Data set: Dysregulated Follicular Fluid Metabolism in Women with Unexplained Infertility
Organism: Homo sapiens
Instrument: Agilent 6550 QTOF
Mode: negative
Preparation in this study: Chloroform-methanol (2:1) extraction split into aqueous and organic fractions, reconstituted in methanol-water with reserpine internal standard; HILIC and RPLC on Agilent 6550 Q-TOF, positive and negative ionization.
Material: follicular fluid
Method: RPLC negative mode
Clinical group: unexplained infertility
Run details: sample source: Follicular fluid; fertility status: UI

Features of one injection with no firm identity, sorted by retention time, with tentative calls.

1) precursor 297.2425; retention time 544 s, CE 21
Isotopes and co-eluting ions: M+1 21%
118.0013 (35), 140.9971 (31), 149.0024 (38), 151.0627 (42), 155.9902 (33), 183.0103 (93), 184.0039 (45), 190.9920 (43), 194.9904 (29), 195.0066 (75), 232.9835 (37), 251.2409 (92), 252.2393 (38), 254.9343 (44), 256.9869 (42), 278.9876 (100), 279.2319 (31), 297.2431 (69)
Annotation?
Ion formula C18H33O3-; adduct and structure open. This scan alone may not settle the call. Some main peaks are unassigned, so the spectrum may be mixed.

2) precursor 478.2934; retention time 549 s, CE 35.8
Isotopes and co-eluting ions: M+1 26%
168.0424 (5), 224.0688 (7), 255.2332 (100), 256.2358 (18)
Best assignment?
Best ion formula, uncertain: C23H45NO7P-. This scan alone may not settle the call.

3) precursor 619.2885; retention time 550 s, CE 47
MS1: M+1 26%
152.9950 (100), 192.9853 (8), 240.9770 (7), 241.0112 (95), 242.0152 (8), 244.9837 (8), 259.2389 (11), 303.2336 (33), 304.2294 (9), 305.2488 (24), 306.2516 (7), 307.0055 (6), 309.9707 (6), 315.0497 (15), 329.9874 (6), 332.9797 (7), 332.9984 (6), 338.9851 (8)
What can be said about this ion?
Likely formula C29H49O12P ([M-H]-, ion C29H48O12P-). Likely class: Glycerophospholipids. This scan alone may not settle the call.
Fragment ions: 152.9950: C3H6O5P- | 244.9837: C8H6O7P- | 315.0497: C16H11O7- | 332.9984: C11H10O10P-

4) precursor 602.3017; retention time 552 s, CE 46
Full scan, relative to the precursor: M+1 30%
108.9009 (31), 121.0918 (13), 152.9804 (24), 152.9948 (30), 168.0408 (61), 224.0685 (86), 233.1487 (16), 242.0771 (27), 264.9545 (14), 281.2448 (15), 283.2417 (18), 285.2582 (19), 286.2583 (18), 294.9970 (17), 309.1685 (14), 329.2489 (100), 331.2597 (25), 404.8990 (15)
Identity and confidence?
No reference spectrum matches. No formula scored well.

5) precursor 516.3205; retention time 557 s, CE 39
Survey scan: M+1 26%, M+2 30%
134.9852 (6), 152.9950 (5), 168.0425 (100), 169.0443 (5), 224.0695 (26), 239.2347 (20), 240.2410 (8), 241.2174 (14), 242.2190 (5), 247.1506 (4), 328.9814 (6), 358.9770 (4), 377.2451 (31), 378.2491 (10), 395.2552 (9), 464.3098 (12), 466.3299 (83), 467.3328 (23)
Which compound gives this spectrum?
A weak lead: LPC O-16:0, C24H52NO6P, [M+Cl]-.

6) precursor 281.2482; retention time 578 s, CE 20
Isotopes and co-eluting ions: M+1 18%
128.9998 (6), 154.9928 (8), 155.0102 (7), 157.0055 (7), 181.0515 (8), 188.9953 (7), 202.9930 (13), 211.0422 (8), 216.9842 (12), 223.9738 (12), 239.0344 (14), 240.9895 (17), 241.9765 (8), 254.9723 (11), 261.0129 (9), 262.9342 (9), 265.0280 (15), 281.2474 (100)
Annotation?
Best ion formula, uncertain: C18H33O2-. This scan alone may not settle the call.

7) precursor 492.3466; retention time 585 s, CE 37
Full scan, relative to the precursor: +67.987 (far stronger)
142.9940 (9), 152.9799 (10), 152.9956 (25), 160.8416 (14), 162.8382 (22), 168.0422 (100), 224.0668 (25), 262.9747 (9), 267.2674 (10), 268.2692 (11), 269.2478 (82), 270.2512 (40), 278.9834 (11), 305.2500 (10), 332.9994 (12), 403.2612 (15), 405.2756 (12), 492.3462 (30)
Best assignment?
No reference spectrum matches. No formula scored well.

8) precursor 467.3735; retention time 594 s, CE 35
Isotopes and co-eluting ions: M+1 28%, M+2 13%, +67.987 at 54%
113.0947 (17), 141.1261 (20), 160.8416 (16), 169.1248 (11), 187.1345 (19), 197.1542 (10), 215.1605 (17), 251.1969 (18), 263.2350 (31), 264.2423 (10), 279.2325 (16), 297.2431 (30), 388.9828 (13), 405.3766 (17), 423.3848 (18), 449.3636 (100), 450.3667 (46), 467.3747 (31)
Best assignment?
Best ion formula, uncertain: C28H51O5-. This scan alone may not settle the call.
